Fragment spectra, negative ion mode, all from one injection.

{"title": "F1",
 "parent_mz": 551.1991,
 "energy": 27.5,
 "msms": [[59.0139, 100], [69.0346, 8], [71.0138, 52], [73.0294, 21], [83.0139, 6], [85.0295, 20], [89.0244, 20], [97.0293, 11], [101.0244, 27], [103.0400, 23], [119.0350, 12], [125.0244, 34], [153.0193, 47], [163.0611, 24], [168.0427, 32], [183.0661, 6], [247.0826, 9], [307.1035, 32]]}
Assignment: [M+CH3COO]- of C21H32O13; a weak lead is COc1cc(OC2OC(COC3OC(C)C(O)C(O)C3O)C(O)C(O)C2O)cc(OC)c1OC or something close to it. Estimated probability 0.50.
Ranked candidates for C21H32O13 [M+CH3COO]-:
- 23% COc1cc(OC2OC(COC3OC(C)C(O)C(O)C3O)C(O)C(O)C2O)cc(OC)c1OC
- 77% something else

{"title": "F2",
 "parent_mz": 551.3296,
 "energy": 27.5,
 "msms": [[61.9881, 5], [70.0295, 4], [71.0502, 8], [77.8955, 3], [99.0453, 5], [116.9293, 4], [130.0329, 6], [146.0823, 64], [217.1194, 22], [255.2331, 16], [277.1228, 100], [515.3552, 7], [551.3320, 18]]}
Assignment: Ion C27H52ClN2O5S-, likely [M+Cl]- of C27H52N2O5S; structure open. Estimated probability 0.79.
Ranked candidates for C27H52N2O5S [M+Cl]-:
- 21% CCCCCCCCCCCCCCCC(=O)SCCNC(=O)CCNC(=O)C(O)C(C)(C)CO (in silico)
- 79% something else

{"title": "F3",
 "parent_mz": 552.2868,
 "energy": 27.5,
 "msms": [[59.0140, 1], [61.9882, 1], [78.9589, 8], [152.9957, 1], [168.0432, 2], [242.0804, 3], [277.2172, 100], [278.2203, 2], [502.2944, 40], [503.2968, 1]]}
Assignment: Tentatively the lipid LPC 18:3 (C26H48NO7P, [M+Cl]-). Estimated probability 0.60.

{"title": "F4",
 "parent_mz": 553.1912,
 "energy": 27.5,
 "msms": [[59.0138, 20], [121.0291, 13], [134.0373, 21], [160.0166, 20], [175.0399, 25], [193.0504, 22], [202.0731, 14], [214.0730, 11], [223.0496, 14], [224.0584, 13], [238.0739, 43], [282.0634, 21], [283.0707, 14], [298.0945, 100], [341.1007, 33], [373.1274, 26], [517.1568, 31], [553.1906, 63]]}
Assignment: Precursor loses C6H12O6 to 373.1274. By mass alone: 59.0138 C2H3O2-. No confident formula. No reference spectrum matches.

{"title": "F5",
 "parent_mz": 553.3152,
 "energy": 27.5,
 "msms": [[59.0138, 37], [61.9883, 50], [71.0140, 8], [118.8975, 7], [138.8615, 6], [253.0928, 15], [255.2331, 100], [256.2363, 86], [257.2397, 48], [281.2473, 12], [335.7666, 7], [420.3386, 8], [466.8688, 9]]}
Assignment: By mass alone: 71.0140 C3H3O2-, 59.0138 C2H3O2-. No confident formula. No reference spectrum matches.

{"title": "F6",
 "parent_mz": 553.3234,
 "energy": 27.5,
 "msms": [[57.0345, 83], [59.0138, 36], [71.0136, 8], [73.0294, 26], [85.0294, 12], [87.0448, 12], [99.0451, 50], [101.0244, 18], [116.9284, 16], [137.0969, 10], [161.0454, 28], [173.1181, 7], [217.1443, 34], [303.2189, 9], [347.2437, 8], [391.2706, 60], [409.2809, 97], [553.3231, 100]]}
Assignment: Precursor loses C6H10O5 to 391.2706. By mass alone: 99.0451 C5H7O2-, 59.0138 C2H3O2-, 57.0345 C3H5O-. Formula candidates: C26H49O12- 0.89. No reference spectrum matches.

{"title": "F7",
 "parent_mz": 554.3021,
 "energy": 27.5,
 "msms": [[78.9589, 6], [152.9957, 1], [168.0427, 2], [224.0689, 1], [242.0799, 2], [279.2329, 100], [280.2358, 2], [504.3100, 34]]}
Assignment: Probably LPC 18:2, C26H50NO7P, as [M+Cl]-. Estimated probability 0.71.

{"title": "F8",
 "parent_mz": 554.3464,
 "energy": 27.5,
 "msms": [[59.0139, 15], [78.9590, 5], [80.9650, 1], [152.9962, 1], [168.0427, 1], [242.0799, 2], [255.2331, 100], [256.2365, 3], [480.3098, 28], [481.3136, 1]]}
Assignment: Probably LPC 16:0, C24H50NO7P, as [M+CH3COO]-. Estimated probability 0.75.

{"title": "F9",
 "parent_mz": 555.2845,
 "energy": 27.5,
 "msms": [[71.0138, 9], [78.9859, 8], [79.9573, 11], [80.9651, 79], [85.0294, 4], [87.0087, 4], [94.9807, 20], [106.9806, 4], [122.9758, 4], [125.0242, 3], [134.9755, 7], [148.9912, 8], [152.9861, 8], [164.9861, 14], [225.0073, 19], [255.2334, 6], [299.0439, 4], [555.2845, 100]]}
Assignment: Tentatively the lipid SQMG 16:0 (C25H48O11S, [M-H]-). Estimated probability 0.62.

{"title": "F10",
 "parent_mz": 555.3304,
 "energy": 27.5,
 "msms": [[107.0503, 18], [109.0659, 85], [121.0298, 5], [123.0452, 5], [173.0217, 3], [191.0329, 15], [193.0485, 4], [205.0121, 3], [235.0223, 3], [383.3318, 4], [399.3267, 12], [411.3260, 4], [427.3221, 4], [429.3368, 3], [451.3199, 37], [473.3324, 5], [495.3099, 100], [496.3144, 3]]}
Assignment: Precursor loses C2H4O2 to 495.3099. By mass alone: 109.0659 C7H9O-, 107.0503 C7H7O-. No confident formula. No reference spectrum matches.

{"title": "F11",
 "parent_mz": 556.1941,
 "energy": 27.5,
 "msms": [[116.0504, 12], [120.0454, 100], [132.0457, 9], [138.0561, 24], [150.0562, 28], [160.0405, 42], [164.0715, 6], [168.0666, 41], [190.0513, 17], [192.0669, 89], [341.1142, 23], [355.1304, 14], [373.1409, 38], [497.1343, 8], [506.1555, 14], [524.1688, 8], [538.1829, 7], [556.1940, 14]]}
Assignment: By mass alone: 168.0666 C8H10NO3-, 138.0561 C7H8NO2-, 116.0504 C8H6N-. Formula candidates: C27H30N3O10- 0.54; C28H34N3O5S2- 0.43. The first would be C27H31N3O10 as [M-H]-. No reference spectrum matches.

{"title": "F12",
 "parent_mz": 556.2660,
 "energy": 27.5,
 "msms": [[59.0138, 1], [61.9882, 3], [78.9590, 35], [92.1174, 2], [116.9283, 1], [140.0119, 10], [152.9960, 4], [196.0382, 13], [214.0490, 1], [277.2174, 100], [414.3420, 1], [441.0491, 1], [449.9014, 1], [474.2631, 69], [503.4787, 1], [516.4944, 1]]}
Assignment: Formula candidates: C27H43NO9P- 0.30. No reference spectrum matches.

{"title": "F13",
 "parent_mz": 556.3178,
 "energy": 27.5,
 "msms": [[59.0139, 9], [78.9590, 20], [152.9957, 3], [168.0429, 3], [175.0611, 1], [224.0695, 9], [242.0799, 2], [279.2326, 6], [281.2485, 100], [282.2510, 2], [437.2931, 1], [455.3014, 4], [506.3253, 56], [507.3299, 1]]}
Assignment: Tentatively the lipid LPC 18:1 (C26H52NO7P, [M+Cl]-). Estimated probability 0.57.

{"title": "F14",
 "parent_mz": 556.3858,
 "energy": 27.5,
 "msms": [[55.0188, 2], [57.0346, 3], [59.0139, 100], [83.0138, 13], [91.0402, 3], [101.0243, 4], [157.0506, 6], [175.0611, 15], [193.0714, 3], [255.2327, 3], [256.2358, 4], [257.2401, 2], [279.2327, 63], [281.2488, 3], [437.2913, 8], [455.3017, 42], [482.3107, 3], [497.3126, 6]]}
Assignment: By mass alone: 157.0506 C7H9O4-, 83.0138 C4H3O2-, 59.0139 C2H3O2-. Formula candidates: C30H54NO8- 0.87. The first would be C28H51NO6 as [M+CH3COO]-. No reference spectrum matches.

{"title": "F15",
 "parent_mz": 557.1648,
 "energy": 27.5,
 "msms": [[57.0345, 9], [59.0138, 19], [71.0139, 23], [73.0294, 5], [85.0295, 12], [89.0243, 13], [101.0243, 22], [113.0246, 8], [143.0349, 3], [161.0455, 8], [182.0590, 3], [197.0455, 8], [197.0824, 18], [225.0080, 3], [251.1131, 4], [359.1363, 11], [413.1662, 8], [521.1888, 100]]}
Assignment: Precursor loses HCl to 521.1888. By mass alone: 101.0243 C4H5O3-, 71.0139 C3H3O2-, 59.0138 C2H3O2-. No confident formula. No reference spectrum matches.

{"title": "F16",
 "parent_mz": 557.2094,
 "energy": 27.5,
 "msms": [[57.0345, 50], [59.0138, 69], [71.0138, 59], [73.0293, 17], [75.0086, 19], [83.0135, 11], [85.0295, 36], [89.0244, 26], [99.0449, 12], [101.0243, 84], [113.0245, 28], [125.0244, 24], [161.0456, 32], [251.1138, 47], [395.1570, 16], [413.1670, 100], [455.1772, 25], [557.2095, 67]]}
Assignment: Precursor loses C6H10O5 to 395.1570. Ion C22H37O16-, likely [M-H]- of C22H38O16; structure open. Estimated probability 0.87.

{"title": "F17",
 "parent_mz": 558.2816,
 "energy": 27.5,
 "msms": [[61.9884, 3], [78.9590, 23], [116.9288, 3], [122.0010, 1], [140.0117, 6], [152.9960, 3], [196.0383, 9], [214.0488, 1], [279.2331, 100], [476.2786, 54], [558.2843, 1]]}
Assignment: Formula candidates: C27H45NO9P- 0.26. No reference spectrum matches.

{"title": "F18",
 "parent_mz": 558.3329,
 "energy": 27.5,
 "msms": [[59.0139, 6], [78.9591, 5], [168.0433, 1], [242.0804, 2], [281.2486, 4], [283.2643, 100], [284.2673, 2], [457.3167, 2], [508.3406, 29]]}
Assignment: Probably LPC 18:0, C26H54NO7P, as [M+Cl]-. Estimated probability 0.85.

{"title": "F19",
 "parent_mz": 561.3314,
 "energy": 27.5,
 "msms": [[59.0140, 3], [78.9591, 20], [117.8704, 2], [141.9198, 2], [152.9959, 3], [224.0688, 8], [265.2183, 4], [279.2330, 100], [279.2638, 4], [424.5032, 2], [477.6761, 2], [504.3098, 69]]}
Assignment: Best ion formula, uncertain: C27H50N2O8P-. Estimated probability 0.50.
Ranked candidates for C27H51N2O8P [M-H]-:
- 13% CCCCCC=CCC=CCCCCCCCC(=O)OCC(COP(=O)(O)OCCN(C)C)OC(=O)NC (in silico)
- 87% something else

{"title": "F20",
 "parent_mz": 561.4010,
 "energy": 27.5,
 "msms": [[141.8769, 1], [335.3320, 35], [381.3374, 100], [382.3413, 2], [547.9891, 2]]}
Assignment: Precursor loses C6H12O6 to 381.3374. Formula candidates: C30H57O9- 0.79. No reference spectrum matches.

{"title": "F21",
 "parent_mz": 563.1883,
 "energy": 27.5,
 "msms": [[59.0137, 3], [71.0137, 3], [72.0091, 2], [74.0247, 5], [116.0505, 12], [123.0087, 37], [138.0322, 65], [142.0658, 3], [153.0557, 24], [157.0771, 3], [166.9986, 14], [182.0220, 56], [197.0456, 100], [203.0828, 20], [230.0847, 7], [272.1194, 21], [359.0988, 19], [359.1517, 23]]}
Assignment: By mass alone: 153.0557 C8H9O3-, 116.0505 C8H6N-. Formula candidates: C26H31N2O12- 0.62. The first would be C26H32N2O12 as [M-H]-. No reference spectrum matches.

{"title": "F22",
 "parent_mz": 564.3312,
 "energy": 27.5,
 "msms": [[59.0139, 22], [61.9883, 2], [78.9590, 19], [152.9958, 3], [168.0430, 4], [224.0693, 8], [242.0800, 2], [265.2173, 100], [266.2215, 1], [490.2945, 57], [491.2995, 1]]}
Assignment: Tentatively the lipid LPC 17:2 (C25H48NO7P, [M+CH3COO]-). Estimated probability 0.61.

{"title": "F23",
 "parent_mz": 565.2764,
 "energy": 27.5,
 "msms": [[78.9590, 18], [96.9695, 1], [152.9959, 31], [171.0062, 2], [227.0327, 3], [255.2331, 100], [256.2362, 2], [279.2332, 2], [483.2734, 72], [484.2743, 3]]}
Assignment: Formula candidates: C26H46O11P- 0.26. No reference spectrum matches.

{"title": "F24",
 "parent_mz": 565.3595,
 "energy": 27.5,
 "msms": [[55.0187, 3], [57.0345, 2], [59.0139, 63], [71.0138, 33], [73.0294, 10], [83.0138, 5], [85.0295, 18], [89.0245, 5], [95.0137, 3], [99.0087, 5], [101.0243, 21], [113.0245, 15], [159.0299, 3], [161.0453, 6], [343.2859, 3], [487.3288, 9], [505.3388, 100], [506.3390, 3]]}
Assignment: Precursor loses C2H4O2 to 505.3388. By mass alone: 101.0243 C4H5O3-, 71.0138 C3H3O2-, 59.0139 C2H3O2-. Formula candidates: C28H53O11- 0.90. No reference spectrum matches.

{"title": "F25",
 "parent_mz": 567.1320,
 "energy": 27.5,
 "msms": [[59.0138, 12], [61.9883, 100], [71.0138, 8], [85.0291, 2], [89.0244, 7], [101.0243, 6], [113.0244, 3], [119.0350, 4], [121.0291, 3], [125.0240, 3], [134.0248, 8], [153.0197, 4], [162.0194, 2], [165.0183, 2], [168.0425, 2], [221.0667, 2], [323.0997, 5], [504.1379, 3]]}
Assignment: By mass alone: 89.0244 C3H5O3-, 71.0138 C3H3O2-, 59.0138 C2H3O2-. No confident formula. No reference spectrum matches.

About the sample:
Species named by the depositors: Triticum aestivum
Acquired on: Q Exactive
Title: Reference metabolome of Triticum aestivum, several tissues, redundant spectra removed
